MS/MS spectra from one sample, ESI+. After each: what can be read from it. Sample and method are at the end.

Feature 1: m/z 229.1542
1) 229.154/1000 [C11H21N2O3+ (precursor)]
2) 186.106/75
3) 183.113/89 [C9H15N2O2+ (loss of C2H6O)]
4) 142.086/154 [C7H12NO2+ (loss of C4H9NO)]
5) 127.032/156
6) 112.050/80
7) 84.044/73 [C4H6NO+]
8) 72.081/103 [C4H10N+]
9) 70.065/84 [C4H8N+]
10) 60.081/78 [C3H10N+]
-> Ion formula C11H21N2O3+; adduct and structure open. Class: Carboxylic acids and derivatives. tR 0.4 min.

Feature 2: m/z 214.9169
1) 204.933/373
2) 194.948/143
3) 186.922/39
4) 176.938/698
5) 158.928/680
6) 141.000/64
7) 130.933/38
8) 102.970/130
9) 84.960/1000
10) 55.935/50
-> Reads as inorganic or metal-containing ion. tR 0.1 min.

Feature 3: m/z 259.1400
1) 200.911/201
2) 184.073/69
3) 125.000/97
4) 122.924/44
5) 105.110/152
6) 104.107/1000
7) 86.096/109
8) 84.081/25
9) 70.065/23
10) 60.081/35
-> Low-mass fragments fit 104.107 C5H14NO+, 86.096 C5H12N+. No formula scored well. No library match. tR 0.2 min.

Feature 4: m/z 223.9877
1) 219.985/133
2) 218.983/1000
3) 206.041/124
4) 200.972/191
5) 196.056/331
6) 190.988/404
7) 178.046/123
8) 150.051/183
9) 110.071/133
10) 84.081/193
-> Reads as inorganic or metal-containing ion. A better scan would help confirm this. tR 0.2 min.

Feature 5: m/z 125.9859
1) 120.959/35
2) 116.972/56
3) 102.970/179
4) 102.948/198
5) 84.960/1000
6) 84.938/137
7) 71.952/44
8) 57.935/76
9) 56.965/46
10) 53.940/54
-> Reads as inorganic or metal-containing ion. tR 0.0 min.

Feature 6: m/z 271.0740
1) 271.074/445 [C11H15N2O4S+ (precursor)]
2) 237.087/97 [C11H13N2O4+ (loss of H2S)]
3) 227.085/195 [C10H15N2O2S+ (loss of CO2)]
4) 219.076/180 [C11H11N2O3+ (loss of H4OS)]
5) 176.094/246 [C10H12N2O+•]
6) 152.070/1000 [C8H10NO2+]
7) 150.055/196 [C8H8NO2+]
8) 137.045/91
9) 134.060/148 [C8H8NO+]
10) 70.065/91 [C4H8N+]
-> Tentatively Cc1ncc(CO)c(C2NC(C(=O)O)CS2)c1O (C11H14N2O4S, [M+H]+). tR 0.4 min.
Structure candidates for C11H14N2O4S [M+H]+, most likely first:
Cc1ncc(CO)c(C2NC(C(=O)O)CS2)c1O 0.54
Cc1ncc(CO)c(C=NC(CS)C(=O)O)c1O (in silico) 0.07
something else 0.39

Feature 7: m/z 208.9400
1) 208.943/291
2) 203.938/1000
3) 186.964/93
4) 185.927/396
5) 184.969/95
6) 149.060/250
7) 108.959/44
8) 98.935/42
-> Reads as inorganic or metal-containing ion. tR 0.1 min.

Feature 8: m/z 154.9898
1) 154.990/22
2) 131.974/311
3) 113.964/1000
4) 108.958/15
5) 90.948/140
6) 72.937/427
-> Reads as inorganic or metal-containing ion. tR 0.1 min.

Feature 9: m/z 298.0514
1) 298.052/227 [C8H16N3O5S2+ (precursor)]
2) 257.076/88
3) 235.020/151 [C7H11N2O3S2+ (loss of CH5NO2)]
4) 177.033/1000 [C5H9N2O3S+]
5) 136.061/276
6) 131.045/185 [C4H7N2O3+]
7) 130.050/583 [C5H8NO3+]
8) 122.027/254 [C3H8NO2S+]
9) 112.039/98 [C5H6NO2+]
10) 84.044/212 [C4H6NO+]
-> [M+H]+ of C8H15N3O5S2; probably Cystinylglycine, NC(CSSCC(N)C(=O)NCC(=O)O)C(=O)O or a near isomer. Class: Carboxylic acids and derivatives. tR 0.3 min.
Structure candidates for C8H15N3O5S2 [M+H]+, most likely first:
Cystinylglycine, NC(CSSCC(N)C(=O)NCC(=O)O)C(=O)O 0.81
NCC(=O)NC(CSSCC(N)C(=O)O)C(=O)O 0.04
something else 0.15

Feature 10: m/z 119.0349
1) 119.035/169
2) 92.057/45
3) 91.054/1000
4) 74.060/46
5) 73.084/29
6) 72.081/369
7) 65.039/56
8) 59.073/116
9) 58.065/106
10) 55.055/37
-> Ion formula C5H3N4+; adduct and structure open. This ion alone may not settle the call. tR 0.3 min.

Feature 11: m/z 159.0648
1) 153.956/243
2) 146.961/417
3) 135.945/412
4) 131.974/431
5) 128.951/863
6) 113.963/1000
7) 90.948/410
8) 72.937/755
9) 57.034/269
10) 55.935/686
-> Ion formula probably C7H11O4+. A better scan would help confirm this. Some main peaks are unassigned, so the spectrum may be mixed. tR 0.1 min.

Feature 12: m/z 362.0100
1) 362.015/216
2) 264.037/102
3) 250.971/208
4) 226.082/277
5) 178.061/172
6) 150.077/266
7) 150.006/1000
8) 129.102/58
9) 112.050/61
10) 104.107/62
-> Formula candidates: C11H12N3O7S2+ (score 0.61, explains 68%). Top candidate: [M+H]+ of C11H11N3O7S2. Under C11H12N3O7S2+: fragment formulas: 226.082 C9H12N3O4+, 178.061 C8H8N3O2+, 112.050 C4H6N3O+. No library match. tR 0.3 min.

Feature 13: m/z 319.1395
1) 319.139/131 [C15H19N4O4+ (precursor)]
2) 301.128/141 [C15H17N4O3+ (loss of H2O)]
3) 273.134/35
4) 228.112/58 [C13H14N3O+ (loss of C2H5NO3)]
5) 166.061/44 [C7H8N3O2+]
6) 156.077/1000 [C6H10N3O2+]
7) 136.076/167 [C8H10NO+]
8) 129.102/35
9) 110.071/574 [C5H8N3+]
10) 104.107/36
-> [M+H]+ of C15H18N4O4; probably YH dipeptide, NC(Cc1ccc(O)cc1)C(=O)NC(Cc1cnc[nH]1)C(=O)O or a near isomer. Class: Carboxylic acids and derivatives. tR 0.3 min.
Structure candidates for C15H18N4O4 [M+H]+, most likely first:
YH dipeptide, NC(Cc1ccc(O)cc1)C(=O)NC(Cc1cnc[nH]1)C(=O)O 0.75
something else 0.25

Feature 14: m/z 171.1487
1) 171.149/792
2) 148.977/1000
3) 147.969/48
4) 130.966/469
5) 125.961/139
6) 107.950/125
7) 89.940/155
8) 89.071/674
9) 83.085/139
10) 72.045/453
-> Ion formula probably C9H19N2O+. tR 0.1 min.

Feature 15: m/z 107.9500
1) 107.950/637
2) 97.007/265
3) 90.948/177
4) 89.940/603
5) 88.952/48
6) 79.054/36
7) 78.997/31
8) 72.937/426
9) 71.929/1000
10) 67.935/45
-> Reads as inorganic or metal-containing ion. tR 0.2 min.

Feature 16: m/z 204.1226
1) 204.123/310 [C9H18NO4+ (precursor)]
2) 145.049/139 [C6H9O4+ (loss of C3H9N)]
3) 144.102/36
4) 129.138/144
5) 112.112/146 [C7H14N+ (loss of C2H4O4)]
6) 88.087/32
7) 85.028/1000 [C4H5O2+]
8) 84.081/38
9) 70.065/34
10) 60.081/159 [C3H10N+]
-> [M]+ of C9H18NO4; a weak lead is Acetylcarnitine, CC(=O)OC(CC(=O)O)C[N+](C)(C)C or something close to it. tR 0.3 min.
Structure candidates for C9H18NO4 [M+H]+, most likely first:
Acetylcarnitine, CC(=O)OC(CC(=O)O)C[N+](C)(C)C 0.30
something else 0.70

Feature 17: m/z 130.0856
1) 130.086/375 [C6H12NO2+ (precursor)]
2) 113.115/16
3) 112.112/107
4) 85.084/36
5) 84.081/1000 [C5H10N+ (loss of CH2O2)]
6) 84.044/77 [C4H6NO+ (loss of C2H6O)]
7) 58.065/13
8) 56.050/11
-> Tentatively Pipecolic acid, O=C(O)C1CCCCN1 (C6H11NO2, [M+H]+). Class: Carboxylic acids and derivatives. tR 0.2 min.
Structure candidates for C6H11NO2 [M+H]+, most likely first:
Pipecolic acid, O=C(O)C1CCCCN1 0.68
something else 0.32

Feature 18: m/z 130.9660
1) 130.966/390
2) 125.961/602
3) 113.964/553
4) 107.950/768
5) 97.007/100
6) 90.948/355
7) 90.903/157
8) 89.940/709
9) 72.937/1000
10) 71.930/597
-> Reads as iron adduct ion (FeC2H5NO2+). tR 0.0 min.

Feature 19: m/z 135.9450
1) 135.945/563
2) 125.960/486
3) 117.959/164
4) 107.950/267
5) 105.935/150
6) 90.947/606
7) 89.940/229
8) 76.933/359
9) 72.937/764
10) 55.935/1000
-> Reads as inorganic or metal-containing ion. tR 0.1 min.

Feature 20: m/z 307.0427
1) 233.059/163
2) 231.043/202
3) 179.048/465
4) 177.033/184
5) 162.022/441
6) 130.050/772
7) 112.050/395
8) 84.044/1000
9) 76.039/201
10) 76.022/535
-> Low-mass fragments fit 130.050 C5H8NO3+, 112.050 C4H6N3O+, 84.044 C4H6NO+, 76.039 C2H6NO2+. No formula scored well. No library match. tR 0.3 min.

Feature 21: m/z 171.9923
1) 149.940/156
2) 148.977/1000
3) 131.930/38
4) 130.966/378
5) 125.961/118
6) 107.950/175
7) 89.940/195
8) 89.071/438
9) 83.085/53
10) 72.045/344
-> Reads as inorganic or metal-containing ion. tR 0.2 min.

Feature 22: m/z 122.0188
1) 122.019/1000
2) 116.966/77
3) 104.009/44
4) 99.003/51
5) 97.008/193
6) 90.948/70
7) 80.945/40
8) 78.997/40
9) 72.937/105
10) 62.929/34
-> Reads as magnesium adduct ion (MgC3H7O2Na+). A better scan would help confirm this. tR 0.2 min.

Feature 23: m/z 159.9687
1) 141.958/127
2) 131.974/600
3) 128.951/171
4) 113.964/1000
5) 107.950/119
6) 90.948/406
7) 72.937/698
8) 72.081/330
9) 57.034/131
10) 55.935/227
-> Reads as inorganic or metal-containing ion. tR 0.2 min.

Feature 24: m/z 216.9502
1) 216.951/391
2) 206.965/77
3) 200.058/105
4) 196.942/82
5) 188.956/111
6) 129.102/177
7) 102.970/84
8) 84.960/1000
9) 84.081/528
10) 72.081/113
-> Reads as inorganic or metal-containing ion. tR 0.2 min.

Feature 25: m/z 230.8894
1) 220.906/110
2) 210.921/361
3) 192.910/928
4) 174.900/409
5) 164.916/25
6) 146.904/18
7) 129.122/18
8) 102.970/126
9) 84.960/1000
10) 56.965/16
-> Reads as inorganic or metal-containing ion. tR 0.1 min.

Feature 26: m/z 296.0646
1) 296.065/270 [C8H20KNO6P+ (precursor)]
2) 236.992/279 [C5H11KO6P+ (loss of C3H9N)]
3) 105.110/25
4) 104.107/1000 [C5H14NO+ choline]
5) 86.096/164 [C5H12N+]
-> [M+K]+ of C8H20NO6P, probably Glycero-3-phosphocholine, C[N+](C)(C)CCOP(=O)([O-])OCC(O)CO. tR 0.3 min.
Structure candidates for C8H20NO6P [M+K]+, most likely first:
Glycero-3-phosphocholine, C[N+](C)(C)CCOP(=O)([O-])OCC(O)CO 0.87
something else 0.13

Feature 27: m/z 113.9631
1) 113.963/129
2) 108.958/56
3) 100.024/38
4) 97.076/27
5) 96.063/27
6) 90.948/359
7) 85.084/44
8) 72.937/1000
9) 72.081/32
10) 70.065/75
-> Reads as iron adduct ion (FeC2H4NO+). tR 0.2 min.

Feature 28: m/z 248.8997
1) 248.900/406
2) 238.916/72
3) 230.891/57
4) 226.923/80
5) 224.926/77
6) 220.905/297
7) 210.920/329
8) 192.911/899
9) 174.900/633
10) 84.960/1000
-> Reads as inorganic or metal-containing ion. tR 0.0 min.

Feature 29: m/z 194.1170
1) 194.117/1000 [C11H16NO2+ (precursor)]
2) 188.925/12
3) 138.159/6
4) 136.047/35
5) 135.044/558 [C8H7O2+ (loss of C3H9N)]
6) 107.049/33 [C7H7O+ (loss of C4H9NO)]
7) 84.959/6
8) 58.066/182 [C3H8N+]
-> Tentatively (4-carboxyphenyl)methyl-trimethylazanium, C[N+](C)(C)Cc1ccc(C(=O)O)cc1 (C11H16NO2, [M]+). tR 0.0 min.
Structure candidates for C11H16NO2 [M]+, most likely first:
(4-carboxyphenyl)methyl-trimethylazanium, C[N+](C)(C)Cc1ccc(C(=O)O)cc1 0.58
(3-carboxyphenyl)methyl-trimethylazanium, C[N+](C)(C)Cc1cccc(C(=O)O)c1 0.06
something else 0.36

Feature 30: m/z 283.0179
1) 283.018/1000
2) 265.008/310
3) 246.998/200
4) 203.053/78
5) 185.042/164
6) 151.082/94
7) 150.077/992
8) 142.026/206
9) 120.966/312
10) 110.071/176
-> Ion C6H13NaO9P+, likely [M+Na]+ of C6H13O9P; structure open. tR 0.3 min.

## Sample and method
Source: Mus musculus
Instrument: Q Exactive
Preparation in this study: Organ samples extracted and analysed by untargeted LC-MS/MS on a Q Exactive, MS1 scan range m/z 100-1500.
Sex: female
Study: ABX 3D Mouse Plates 22-28
MassIVE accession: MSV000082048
